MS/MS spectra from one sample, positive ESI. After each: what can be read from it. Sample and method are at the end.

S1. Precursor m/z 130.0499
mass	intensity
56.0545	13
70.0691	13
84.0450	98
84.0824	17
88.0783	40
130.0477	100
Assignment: Mass differences fit CH2O2 to 84.0450. By mass alone: 84.0450 C4H6NO+. Eluted at 0.4 min.

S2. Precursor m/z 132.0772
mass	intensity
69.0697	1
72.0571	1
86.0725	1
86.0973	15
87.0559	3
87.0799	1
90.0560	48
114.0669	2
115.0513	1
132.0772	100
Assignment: [M+H]+ of C4H9N3O2, probably Creatine, CN(CC(=O)O)C(=N)N. A better scan would help confirm this. Estimated probability 0.85. Eluted at 0.4 min.
Structure candidates for C4H9N3O2 [M+H]+, most likely first: Creatine, CN(CC(=O)O)C(=N)N, p=0.85; other, p=0.15
Peak formulas, by exact mass: 132.0772 C4H10N3O2+ precursor; 90.0560 C3H8NO2+ (CH2N2 lost); 87.0559 C3H7N2O+ (CH3NO lost)

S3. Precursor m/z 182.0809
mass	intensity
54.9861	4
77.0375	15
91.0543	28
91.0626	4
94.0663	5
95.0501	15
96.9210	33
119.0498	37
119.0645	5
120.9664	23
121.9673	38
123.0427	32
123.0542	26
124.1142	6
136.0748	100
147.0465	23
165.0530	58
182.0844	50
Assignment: The ion is C9H12NO3+. Eluted at 0.4 min.

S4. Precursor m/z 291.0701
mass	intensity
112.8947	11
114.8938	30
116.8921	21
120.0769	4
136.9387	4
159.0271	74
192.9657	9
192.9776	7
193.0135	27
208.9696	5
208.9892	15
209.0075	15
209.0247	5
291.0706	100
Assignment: [M+Na]+ of C10H12N4O5, probably Inosine, O=c1nc[nH]c2c1ncn2C1OC(CO)C(O)C1O. This ion alone may not settle the call. Estimated probability 0.85. Eluted at 0.4 min.

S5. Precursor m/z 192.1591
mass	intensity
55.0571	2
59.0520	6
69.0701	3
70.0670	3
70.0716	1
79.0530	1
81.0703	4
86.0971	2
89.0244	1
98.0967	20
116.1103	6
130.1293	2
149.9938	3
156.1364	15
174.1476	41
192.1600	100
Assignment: Best ion formula, uncertain: C9H22NO3+. This spectrum alone may not be enough to confirm it. Eluted at 0.5 min.

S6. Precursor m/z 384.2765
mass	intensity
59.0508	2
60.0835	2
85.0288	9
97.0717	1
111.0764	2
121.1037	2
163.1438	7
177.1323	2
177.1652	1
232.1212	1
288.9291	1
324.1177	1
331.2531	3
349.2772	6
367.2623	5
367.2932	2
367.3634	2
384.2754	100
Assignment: By mass alone: 163.1438 C7H19N2O2+, 85.0288 C4H5O2+. Eluted at 0.6 min.

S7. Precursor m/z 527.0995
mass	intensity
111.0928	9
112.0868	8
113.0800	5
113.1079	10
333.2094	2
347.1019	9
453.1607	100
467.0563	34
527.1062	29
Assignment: By mass alone: 113.1079 C6H13N2+, 112.0868 C5H10N3+. Eluted at 0.6 min.

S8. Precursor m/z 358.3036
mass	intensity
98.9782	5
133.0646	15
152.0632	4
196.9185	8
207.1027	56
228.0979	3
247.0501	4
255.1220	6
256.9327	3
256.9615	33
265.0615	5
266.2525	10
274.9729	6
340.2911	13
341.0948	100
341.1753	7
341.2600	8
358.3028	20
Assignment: Best ion formula, uncertain: C21H41O4+. The selected precursor is its M+1 isotope peak. Eluted at 1.4 min.

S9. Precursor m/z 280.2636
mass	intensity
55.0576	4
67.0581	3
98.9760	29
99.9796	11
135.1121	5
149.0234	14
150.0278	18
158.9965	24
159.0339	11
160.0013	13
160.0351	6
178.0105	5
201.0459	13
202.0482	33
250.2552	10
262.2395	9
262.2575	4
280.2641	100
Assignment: Unassigned. Eluted at 1.5 min.

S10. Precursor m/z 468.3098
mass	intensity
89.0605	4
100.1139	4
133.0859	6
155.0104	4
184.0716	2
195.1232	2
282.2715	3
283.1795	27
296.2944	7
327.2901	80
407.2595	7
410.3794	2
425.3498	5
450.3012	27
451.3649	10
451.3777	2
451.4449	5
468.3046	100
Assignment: Mass differences fit H2O to 450.3012. Ranked ion formulas (unconfirmed): C29H42NO4+ (score 0.95, explains 56%). If right, neutral C29H41NO4, [M+H]+. If C29H42NO4+: peaks explained: 450.3012 C29H40NO3+, 407.2595 C27H35O3+. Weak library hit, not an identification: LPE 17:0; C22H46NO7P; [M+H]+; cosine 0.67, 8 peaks. Eluted at 2.1 min.

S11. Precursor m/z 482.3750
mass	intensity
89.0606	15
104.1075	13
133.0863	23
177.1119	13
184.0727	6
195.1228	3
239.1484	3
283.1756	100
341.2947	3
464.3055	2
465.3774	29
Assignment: By mass alone: 133.0863 C6H13O3+, 104.1075 C5H14NO+, 89.0606 C4H9O2+. Eluted at 2.1 min.

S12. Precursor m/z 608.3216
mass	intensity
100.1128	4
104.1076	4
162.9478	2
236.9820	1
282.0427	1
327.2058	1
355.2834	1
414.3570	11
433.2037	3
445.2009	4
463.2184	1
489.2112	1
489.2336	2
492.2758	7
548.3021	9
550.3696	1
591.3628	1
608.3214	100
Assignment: Mass differences fit C2H4O2 to 548.3021. By mass alone: 104.1076 C5H14NO+, 100.1128 C6H14N+. Ranked ion formulas (unconfirmed): C30H51NNaO8S+ (score 0.14, explains 87%). Eluted at 2.1 min.

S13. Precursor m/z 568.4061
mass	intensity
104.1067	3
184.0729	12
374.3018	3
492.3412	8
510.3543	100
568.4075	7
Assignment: Unknown. Eluted at 2.2 min.

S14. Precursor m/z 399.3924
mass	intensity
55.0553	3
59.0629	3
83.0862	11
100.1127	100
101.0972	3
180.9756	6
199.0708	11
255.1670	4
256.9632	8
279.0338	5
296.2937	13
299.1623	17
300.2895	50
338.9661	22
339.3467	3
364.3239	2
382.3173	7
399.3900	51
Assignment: By mass alone: 100.1127 C6H14N+, 83.0862 C6H11+. Ranked ion formulas (unconfirmed): C24H51N2O2+ (score 0.21, explains 39%). Eluted at 2.4 min.

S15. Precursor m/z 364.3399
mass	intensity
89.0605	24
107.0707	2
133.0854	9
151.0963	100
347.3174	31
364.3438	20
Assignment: [M+NH4]+ of C20H42O4; a weak lead is 2-[2-(2-tetradecoxyethoxy)ethoxy]ethanol, CCCCCCCCCCCCCCOCCOCCOCCO or something close to it. Likely class: Organooxygen compounds. Estimated probability 0.59. Eluted at 2.8 min.
Structure candidates for C20H42O4 [M+NH4]+, most likely first: 2-[2-(2-tetradecoxyethoxy)ethoxy]ethanol, CCCCCCCCCCCCCCOCCOCCOCCO, p=0.59; other, p=0.41
Peak formulas, by exact mass: 364.3438 C20H46NO4+ precursor; 347.3174 C20H43O4+ (NH3 lost); 151.0963 C6H15O4+

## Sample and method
Species: Mus musculus
Method: QTOF positive mode
Time: 36 weeks of age
Treatment: high-fat diet (54% kcal lard)
Material: sciatic nerve
Genotype: db/+ heterozygote
Strain: BKS (C57BLKS/J)
Title: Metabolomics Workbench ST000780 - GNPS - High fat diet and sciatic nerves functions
